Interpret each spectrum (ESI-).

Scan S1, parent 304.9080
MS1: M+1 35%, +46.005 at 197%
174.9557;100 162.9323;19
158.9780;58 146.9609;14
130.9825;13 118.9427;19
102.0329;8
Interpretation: Likely inorganic or metal-containing ion. Confidence 0.80. RT 6 s. CE 25.

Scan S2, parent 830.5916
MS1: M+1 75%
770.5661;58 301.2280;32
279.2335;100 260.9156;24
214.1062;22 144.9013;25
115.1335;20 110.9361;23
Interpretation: The ion is C45H85NO10P-. A better scan would help confirm this. RT 10 s. CE 25.

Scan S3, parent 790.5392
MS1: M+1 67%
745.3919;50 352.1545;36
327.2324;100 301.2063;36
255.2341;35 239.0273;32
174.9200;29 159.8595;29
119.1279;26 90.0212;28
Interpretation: Ion formula probably C45H77NO8P-. RT 21 s. CE 25.

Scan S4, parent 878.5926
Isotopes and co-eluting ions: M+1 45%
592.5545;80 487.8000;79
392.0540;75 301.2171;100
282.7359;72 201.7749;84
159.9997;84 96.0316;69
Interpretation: Ion formula probably C49H85NO10P-. RT 21 s. CE 25.

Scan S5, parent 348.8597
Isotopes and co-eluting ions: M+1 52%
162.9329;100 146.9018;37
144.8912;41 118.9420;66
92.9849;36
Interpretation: Likely inorganic or metal-containing ion. Confidence 0.65. RT 21 s. CE 25.

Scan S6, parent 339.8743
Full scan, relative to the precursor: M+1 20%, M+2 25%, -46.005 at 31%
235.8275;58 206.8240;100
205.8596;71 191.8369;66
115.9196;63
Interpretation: Likely inorganic or metal-containing ion. Confidence 0.65. RT 25 s. CE 25.

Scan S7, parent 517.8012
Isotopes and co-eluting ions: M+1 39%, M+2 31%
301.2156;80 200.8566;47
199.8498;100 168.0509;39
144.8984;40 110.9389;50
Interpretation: Likely inorganic or metal-containing ion. Confidence 0.65. RT 39 s. CE 25.

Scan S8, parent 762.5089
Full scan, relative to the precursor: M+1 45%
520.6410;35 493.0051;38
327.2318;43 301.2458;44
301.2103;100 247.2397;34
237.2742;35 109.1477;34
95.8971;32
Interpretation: Ion formula probably C43H73NO8P-. Some main peaks are unassigned, so the spectrum may be mixed. RT 48 s. CE 25.

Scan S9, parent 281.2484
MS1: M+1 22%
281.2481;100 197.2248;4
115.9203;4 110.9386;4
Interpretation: Ion formula probably C18H33O2-. RT 50 s. CE 25.

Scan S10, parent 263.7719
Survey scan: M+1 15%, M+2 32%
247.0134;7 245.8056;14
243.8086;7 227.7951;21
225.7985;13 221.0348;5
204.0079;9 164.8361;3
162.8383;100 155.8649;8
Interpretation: Likely inorganic or metal-containing ion. Confidence 0.80. RT 56 s. CE 25.

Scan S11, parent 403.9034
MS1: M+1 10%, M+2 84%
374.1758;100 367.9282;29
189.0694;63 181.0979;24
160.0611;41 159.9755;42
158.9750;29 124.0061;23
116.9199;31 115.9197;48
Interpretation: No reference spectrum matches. No formula scored well. RT 61 s. CE 25.

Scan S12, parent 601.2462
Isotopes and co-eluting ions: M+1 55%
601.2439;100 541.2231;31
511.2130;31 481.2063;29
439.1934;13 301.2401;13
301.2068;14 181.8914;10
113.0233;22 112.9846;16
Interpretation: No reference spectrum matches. No formula scored well. Losses from the precursor: C2H4O2 to 541.2231, C6H10O5 to 439.1934. RT 80 s. CE 25.

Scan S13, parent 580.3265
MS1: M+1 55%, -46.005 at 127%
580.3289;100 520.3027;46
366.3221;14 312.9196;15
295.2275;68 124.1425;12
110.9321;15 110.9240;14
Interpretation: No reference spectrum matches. Tentative formulas, best first: C27H51NO10P- 0.71. Under C27H51NO10P-: assigned ions: 520.3027 C25H47NO8P-, 295.2275 C18H31O3-. RT 80 s. CE 25.

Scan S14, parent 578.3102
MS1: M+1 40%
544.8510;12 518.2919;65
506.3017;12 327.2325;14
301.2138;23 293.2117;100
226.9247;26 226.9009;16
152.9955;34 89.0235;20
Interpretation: Tentatively the lipid LPC 18:3;O (C26H48NO8P, [M+HCOO]-). A better scan would help confirm this. Confidence 0.78. RT 81 s. CE 25.
Peak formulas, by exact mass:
- 293.2117 C18H29O3-
- 152.9955 C3H6O5P-
- 89.0235 C3H5O3-

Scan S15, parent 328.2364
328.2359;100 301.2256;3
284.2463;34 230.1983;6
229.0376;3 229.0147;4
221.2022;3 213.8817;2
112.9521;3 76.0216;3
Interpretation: The ion is C22H31O2-. The selected precursor is its M+1 isotope peak. RT 92 s. CE 25.

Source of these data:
Mass spectrometer: Thermo Q Exactive Plus Orbitrap
Sample: method: negative mode, reversed phase C18; run type: pooled QC; chromatography: Reversed phase; ACQUITY UPLC CSH C18 (100 x 2.1mm,1.7um); material: Liver
Title: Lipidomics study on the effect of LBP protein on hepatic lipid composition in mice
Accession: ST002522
